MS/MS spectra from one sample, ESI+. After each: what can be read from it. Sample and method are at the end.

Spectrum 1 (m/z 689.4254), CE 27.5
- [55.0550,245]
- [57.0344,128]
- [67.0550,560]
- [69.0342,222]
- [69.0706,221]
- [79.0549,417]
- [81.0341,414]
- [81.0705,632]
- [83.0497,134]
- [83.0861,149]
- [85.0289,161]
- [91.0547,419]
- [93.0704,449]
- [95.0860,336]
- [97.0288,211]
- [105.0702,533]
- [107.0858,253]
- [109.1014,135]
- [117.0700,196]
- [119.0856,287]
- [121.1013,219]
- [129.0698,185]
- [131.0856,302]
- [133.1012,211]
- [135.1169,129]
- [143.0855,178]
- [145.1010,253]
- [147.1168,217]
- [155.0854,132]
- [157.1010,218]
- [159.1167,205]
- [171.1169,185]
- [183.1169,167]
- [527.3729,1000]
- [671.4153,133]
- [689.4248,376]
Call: Precursor loses C6H10O5 to 527.3729. By mass alone: 171.1169 C13H15+, 147.1168 C11H15+, 143.0855 C11H11+, 135.1169 C10H15+, 133.1012 C10H13+, 131.0856 C10H11+, 129.0698 C10H9+, 121.1013 C9H13+, 119.0856 C9H11+, 117.0700 C9H9+, 109.1014 C8H13+, 107.0858 C8H11+, 105.0702 C8H9+, 97.0288 C5H5O2+, 95.0860 C7H11+, 93.0704 C7H9+, 91.0547 C7H7+, 85.0289 C4H5O2+, 83.0861 C6H11+, 83.0497 C5H7O+, 81.0705 C6H9+, 81.0341 C5H5O+, 79.0549 C6H7+.

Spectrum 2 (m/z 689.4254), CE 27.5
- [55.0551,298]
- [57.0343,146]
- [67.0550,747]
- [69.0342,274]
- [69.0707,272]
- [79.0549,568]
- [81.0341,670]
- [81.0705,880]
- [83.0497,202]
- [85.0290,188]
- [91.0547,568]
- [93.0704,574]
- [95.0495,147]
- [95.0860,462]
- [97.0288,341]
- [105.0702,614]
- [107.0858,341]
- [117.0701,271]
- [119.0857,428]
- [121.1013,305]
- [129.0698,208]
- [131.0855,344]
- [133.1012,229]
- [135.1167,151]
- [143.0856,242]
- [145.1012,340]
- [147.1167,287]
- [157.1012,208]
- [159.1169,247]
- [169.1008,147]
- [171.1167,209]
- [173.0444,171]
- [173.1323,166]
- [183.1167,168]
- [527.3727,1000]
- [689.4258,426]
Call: Precursor loses C6H10O5 to 527.3727. By mass alone: 171.1167 C13H15+, 159.1169 C12H15+, 157.1012 C12H13+, 145.1012 C11H13+, 143.0856 C11H11+, 135.1167 C10H15+, 133.1012 C10H13+, 131.0855 C10H11+, 129.0698 C10H9+, 121.1013 C9H13+, 119.0857 C9H11+, 117.0701 C9H9+, 107.0858 C8H11+, 105.0702 C8H9+, 97.0288 C5H5O2+, 95.0860 C7H11+, 95.0495 C6H7O+, 93.0704 C7H9+, 91.0547 C7H7+, 85.0290 C4H5O2+, 83.0497 C5H7O+, 81.0705 C6H9+, 81.0341 C5H5O+, 79.0549 C6H7+, 69.0342 C4H5O+.

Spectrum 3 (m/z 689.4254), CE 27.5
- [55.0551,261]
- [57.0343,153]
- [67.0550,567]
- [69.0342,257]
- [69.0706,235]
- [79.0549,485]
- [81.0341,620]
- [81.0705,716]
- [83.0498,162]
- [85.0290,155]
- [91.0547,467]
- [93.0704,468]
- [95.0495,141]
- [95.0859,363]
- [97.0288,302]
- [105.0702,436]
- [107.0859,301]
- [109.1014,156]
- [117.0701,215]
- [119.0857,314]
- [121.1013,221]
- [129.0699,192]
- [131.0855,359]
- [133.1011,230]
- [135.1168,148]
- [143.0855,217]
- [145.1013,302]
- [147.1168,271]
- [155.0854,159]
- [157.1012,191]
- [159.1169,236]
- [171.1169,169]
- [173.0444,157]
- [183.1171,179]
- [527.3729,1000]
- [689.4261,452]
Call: Formula candidates: C39H61O10+ (score 0.86, explains 82%). The first would be C39H60O10 as [M+H]+. Assuming C39H61O10+: peaks explained: 527.3729 C33H51O5+, 183.1171 C14H15+, 173.0444 C7H9O5+, 171.1169 C13H15+, 159.1169 C12H15+, 157.1012 C12H13+, 155.0854 C12H11+, 147.1168 C11H15+, 145.1013 C11H13+, 143.0855 C11H11+, 135.1168 C10H15+, 133.1011 C10H13+, 131.0855 C10H11+, 129.0699 C10H9+, 121.1013 C9H13+, 119.0857 C9H11+, 117.0701 C9H9+, 109.1014 C8H13+, 107.0859 C8H11+, 105.0702 C8H9+, 97.0288 C5H5O2+, 95.0859 C7H11+, 95.0495 C6H7O+, 93.0704 C7H9+, 91.0547 C7H7+, 85.0290 C4H5O2+, 83.0498 C5H7O+, 81.0705 C6H9+, 81.0341 C5H5O+, 79.0549 C6H7+, 69.0706 C5H9+, 69.0342 C4H5O+, 67.0550 C5H7+, 57.0343 C3H5O+, 55.0551 C4H7+. Precursor loses C6H10O5 to 527.3729.

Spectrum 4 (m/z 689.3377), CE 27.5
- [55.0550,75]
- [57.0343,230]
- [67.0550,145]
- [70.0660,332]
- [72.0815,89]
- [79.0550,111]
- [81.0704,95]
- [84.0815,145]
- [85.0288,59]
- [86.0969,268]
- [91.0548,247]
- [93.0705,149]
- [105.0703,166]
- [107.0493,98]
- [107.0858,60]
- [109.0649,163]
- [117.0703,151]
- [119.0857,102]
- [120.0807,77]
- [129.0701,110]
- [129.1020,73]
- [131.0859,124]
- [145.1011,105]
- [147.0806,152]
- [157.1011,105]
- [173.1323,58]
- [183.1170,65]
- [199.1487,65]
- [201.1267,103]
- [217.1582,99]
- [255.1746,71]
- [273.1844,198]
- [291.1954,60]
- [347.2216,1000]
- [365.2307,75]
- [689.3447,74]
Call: By mass alone: 145.1011 C11H13+, 131.0859 C10H11+, 129.0701 C10H9+, 120.0807 C8H10N+, 119.0857 C9H11+, 117.0703 C9H9+, 109.0649 C7H9O+, 107.0858 C8H11+, 107.0493 C7H7O+, 105.0703 C8H9+, 93.0705 C7H9+, 91.0548 C7H7+, 86.0969 C5H12N+, 85.0288 C4H5O2+, 81.0704 C6H9+, 72.0815 C4H10N+.

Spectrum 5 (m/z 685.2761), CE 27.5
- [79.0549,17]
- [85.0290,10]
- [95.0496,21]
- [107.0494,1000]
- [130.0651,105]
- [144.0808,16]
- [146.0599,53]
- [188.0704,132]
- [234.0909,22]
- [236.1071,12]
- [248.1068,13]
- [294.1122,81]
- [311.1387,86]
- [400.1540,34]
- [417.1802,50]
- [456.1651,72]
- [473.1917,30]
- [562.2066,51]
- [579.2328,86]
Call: By mass alone: 130.0651 C9H8N+, 107.0494 C7H7O+.

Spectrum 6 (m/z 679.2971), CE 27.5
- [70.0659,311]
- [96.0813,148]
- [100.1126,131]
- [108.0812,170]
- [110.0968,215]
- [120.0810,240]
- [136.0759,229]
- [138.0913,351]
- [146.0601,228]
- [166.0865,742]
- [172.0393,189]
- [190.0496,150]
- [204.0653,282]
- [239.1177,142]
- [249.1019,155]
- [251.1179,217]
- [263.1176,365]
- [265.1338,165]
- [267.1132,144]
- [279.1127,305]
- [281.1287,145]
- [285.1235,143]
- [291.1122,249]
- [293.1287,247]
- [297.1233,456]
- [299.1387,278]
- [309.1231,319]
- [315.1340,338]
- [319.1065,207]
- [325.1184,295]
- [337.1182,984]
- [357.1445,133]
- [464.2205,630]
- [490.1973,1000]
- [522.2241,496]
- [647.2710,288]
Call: [M+H]+ of C35H42N4O10; best candidate, uncertain: Hv-NCC-1, COC(=O)C1C(=O)c2c([nH]c(Cc3[nH]c(C=O)c(C)c3CCO)c2C)C1c1[nH]c(CC2NC(=O)C(C(O)CO)=C2C)c(C)c1CCC(=O)O. Class: Tetrapyrroles and derivatives.
Structure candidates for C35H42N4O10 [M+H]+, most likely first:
Hv-NCC-1, COC(=O)C1C(=O)c2c([nH]c(Cc3[nH]c(C=O)c(C)c3CCO)c2C)C1c1[nH]c(CC2NC(=O)C(C(O)CO)=C2C)c(C)c1CCC(=O)O (0.56)
something else (0.44)
Peak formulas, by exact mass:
647.2710 C34H39N4O9+ (CH4O lost)
522.2241 C28H32N3O7+
490.1973 C27H28N3O6+
357.1445 C19H21N2O5+
337.1182 C19H17N2O4+
325.1184 C18H17N2O4+
319.1065 C16H17NO6+•
315.1340 C17H19N2O4+
297.1233 C17H17N2O3+
293.1287 C18H17N2O2+
285.1235 C16H17N2O3+
281.1287 C17H17N2O2+
279.1127 C17H15N2O2+
267.1132 C16H15N2O2+
265.1338 C17H17N2O+
263.1176 C17H15N2O+
251.1179 C16H15N2O+
239.1177 C15H15N2O+
204.0653 C11H10NO3+
190.0496 C10H8NO3+
172.0393 C10H6NO2+
166.0865 C9H12NO2+
146.0601 C9H8NO+
138.0913 C8H12NO+
136.0759 C8H10NO+
120.0810 C8H10N+
110.0968 C7H12N+
108.0812 C7H10N+
100.1126 C6H14N+
96.0813 C6H10N+
70.0659 C4H8N+

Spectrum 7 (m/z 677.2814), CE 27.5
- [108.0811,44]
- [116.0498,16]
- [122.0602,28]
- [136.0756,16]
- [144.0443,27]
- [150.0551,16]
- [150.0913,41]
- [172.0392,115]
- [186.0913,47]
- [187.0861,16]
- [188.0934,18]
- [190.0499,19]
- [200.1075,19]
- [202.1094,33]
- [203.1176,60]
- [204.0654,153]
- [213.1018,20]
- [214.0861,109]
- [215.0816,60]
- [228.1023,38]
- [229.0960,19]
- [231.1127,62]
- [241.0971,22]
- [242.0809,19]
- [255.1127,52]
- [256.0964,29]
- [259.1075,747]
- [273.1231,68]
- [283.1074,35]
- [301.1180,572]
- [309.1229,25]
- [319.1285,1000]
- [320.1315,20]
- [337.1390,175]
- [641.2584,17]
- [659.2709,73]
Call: Unknown.

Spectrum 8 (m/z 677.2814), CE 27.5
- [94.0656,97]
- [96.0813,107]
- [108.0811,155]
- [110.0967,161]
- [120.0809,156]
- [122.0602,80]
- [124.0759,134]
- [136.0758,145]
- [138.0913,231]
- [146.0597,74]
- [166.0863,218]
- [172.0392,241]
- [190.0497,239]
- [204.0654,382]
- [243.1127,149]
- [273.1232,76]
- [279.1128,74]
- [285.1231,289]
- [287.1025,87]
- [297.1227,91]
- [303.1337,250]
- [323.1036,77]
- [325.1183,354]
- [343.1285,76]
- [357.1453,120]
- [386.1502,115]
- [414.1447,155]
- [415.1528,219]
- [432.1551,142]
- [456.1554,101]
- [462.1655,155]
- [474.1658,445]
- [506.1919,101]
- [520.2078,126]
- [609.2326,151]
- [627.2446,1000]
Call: C35H41N4O10+; most likely C35H40N4O10 as [M+H]+. No structure assigned. Class: Tetrapyrroles and derivatives.
Peak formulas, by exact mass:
609.2326 C31H35N3O10+•
520.2078 C28H30N3O7+
506.1919 C24H30N2O10+•
474.1658 C26H24N3O6+
462.1655 C22H26N2O9+•
456.1554 C26H22N3O5+
432.1551 C21H24N2O8+•
415.1528 C24H21N3O4+•
414.1447 C24H20N3O4+
386.1502 C23H20N3O3+
357.1453 C19H21N2O5+
325.1183 C18H17N2O4+
323.1036 C18H15N2O4+
287.1025 C15H15N2O4+
279.1128 C17H15N2O2+
273.1232 C15H17N2O3+
243.1127 C14H15N2O2+
204.0654 C11H10NO3+
190.0497 C10H8NO3+
172.0392 C10H6NO2+
166.0863 C9H12NO2+
146.0597 C9H8NO+
138.0913 C8H12NO+
136.0758 C8H10NO+
124.0759 C7H10NO+
122.0602 C7H8NO+
120.0809 C8H10N+
110.0967 C7H12N+
108.0811 C7H10N+
96.0813 C6H10N+
94.0656 C6H8N+

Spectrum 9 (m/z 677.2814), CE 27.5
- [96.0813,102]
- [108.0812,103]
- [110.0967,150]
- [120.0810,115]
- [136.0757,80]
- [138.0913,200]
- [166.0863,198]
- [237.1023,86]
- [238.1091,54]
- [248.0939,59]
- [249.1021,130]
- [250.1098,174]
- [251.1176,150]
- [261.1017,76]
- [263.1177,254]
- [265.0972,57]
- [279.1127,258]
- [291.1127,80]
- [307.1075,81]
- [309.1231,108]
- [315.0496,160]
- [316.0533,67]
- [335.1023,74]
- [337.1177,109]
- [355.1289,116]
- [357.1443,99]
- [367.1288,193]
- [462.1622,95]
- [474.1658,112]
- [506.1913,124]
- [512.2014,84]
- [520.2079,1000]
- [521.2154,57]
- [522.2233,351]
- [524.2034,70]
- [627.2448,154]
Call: C35H41N4O10+; most likely C35H40N4O10 as [M+H]+. No structure assigned. Class: Tetrapyrroles and derivatives.
Peak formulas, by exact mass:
627.2448 C34H35N4O8+ (CH6O2 lost)
524.2034 C27H30N3O8+
522.2233 C28H32N3O7+
521.2154 C25H33N2O10+
520.2079 C28H30N3O7+
506.1913 C24H30N2O10+•
474.1658 C26H24N3O6+
367.1288 C20H19N2O5+
355.1289 C19H19N2O5+
315.0496 C14H9N3O6+•
291.1127 C18H15N2O2+
279.1127 C17H15N2O2+
265.0972 C16H13N2O2+
263.1177 C17H15N2O+
249.1021 C16H13N2O+
237.1023 C15H13N2O+
166.0863 C9H12NO2+
138.0913 C8H12NO+
136.0757 C8H10NO+
120.0810 C8H10N+
110.0967 C7H12N+
108.0812 C7H10N+
96.0813 C6H10N+

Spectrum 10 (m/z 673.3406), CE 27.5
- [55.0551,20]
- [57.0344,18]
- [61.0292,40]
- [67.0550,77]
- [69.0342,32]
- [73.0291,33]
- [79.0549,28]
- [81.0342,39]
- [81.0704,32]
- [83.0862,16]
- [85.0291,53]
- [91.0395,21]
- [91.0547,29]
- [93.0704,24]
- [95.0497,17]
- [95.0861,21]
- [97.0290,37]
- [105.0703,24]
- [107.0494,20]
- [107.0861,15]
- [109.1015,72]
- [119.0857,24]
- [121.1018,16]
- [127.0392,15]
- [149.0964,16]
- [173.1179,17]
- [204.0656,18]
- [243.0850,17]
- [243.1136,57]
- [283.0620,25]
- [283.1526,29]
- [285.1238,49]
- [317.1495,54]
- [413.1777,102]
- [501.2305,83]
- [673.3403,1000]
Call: By mass alone: 173.1179 C9H17O3+, 149.0964 C10H13O+, 127.0392 C6H7O3+, 121.1018 C9H13+, 119.0857 C9H11+, 109.1015 C8H13+, 107.0861 C8H11+, 107.0494 C7H7O+, 105.0703 C8H9+, 97.0290 C5H5O2+, 95.0861 C7H11+, 95.0497 C6H7O+, 93.0704 C7H9+, 91.0547 C7H7+, 91.0395 C3H7O3+, 85.0291 C4H5O2+, 83.0862 C6H11+, 81.0704 C6H9+, 81.0342 C5H5O+, 79.0549 C6H7+, 73.0291 C3H5O2+, 69.0342 C4H5O+.

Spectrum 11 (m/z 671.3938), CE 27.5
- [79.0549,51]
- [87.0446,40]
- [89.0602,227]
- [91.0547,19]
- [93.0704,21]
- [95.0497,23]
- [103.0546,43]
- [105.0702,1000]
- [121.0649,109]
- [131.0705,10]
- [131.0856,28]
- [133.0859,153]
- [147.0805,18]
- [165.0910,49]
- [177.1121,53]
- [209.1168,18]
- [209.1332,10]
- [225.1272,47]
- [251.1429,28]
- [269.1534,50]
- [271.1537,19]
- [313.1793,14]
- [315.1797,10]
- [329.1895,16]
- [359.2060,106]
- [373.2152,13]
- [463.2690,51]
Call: Formula candidates: C34H59N2O9S+ (score 0.08, explains 97%). By mass alone: 133.0859 C6H13O3+, 121.0649 C8H9O+, 105.0702 C8H9+, 89.0602 C4H9O2+, 79.0549 C6H7+.

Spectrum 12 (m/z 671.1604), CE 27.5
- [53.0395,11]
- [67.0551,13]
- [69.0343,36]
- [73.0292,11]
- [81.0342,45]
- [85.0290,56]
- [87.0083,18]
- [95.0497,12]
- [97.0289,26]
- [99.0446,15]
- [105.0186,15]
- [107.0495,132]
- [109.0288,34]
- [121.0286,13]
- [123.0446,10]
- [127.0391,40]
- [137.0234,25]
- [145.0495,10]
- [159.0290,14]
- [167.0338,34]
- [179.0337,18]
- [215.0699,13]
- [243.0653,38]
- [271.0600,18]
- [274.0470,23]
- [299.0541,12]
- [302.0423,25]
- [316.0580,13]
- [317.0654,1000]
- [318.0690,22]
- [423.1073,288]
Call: C32H31O16+; most likely C32H30O16 as [M+H]+. No structure assigned.

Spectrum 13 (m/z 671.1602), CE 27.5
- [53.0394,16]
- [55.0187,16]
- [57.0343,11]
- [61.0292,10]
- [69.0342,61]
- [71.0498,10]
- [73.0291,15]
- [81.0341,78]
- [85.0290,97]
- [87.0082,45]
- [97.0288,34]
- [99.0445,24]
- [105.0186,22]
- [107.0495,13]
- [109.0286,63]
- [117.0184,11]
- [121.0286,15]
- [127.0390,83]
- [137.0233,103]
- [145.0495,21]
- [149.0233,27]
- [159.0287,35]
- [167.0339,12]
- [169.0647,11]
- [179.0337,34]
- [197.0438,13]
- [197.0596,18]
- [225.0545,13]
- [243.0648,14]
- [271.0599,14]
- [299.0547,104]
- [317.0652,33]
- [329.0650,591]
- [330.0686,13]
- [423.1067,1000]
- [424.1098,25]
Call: C32H31O16+; most likely C32H30O16 as [M+H]+. No structure assigned.

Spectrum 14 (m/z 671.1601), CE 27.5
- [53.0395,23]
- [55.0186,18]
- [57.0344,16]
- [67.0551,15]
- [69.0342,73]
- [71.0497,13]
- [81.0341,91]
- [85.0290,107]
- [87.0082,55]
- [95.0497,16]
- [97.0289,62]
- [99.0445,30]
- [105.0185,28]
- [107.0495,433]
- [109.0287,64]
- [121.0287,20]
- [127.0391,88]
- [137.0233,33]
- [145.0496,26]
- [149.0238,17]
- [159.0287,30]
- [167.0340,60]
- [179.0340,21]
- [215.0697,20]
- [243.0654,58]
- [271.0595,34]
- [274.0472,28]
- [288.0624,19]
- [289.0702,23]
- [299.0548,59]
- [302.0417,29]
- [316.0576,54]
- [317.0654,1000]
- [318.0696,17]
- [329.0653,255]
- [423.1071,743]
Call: C32H31O16+; most likely C32H30O16 as [M+H]+. No structure assigned.

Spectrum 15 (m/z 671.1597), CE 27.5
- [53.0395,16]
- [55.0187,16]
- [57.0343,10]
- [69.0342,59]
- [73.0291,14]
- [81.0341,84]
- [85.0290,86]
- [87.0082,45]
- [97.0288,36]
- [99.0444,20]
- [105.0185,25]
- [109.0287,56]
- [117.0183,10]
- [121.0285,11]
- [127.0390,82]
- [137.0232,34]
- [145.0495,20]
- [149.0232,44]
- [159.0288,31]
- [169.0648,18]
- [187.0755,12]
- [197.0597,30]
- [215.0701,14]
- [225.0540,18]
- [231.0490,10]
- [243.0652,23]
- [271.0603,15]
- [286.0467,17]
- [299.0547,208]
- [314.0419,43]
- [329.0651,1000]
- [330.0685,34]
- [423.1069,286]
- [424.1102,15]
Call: C32H31O16+; most likely C32H30O16 as [M+H]+. No structure assigned.

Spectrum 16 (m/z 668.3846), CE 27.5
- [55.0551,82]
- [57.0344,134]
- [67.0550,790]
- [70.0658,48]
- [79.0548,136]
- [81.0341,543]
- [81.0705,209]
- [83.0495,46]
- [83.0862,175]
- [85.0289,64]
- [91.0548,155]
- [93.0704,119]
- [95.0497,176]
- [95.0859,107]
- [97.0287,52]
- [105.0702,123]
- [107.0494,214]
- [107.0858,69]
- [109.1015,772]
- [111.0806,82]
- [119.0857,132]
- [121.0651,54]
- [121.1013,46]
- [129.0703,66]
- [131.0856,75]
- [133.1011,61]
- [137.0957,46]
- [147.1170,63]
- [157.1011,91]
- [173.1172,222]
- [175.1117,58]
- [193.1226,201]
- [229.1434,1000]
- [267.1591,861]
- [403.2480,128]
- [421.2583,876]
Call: C31H58NO14+; most likely C31H54O14 as [M+NH4]+. No structure assigned.
Peak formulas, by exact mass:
267.1591 C15H23O4+
229.1434 C12H21O4+
193.1226 C12H17O2+
175.1117 C12H15O+
173.1172 C9H17O3+
157.1011 C12H13+
147.1170 C11H15+
137.0957 C9H13O+
133.1011 C10H13+
131.0856 C10H11+
129.0703 C10H9+
121.1013 C9H13+
121.0651 C8H9O+
119.0857 C9H11+
111.0806 C7H11O+
109.1015 C8H13+
107.0858 C8H11+
107.0494 C7H7O+
105.0702 C8H9+
97.0287 C5H5O2+
95.0859 C7H11+
95.0497 C6H7O+
93.0704 C7H9+
91.0548 C7H7+
85.0289 C4H5O2+
83.0862 C6H11+
83.0495 C5H7O+
81.0705 C6H9+
81.0341 C5H5O+
79.0548 C6H7+
67.0550 C5H7+
57.0344 C3H5O+
55.0551 C4H7+

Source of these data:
Source given for the study: Cucurbita moschata
Acquired on: Q Exactive
Title: Reference metabolome of Cucurbita moschata, several tissues, redundant spectra removed
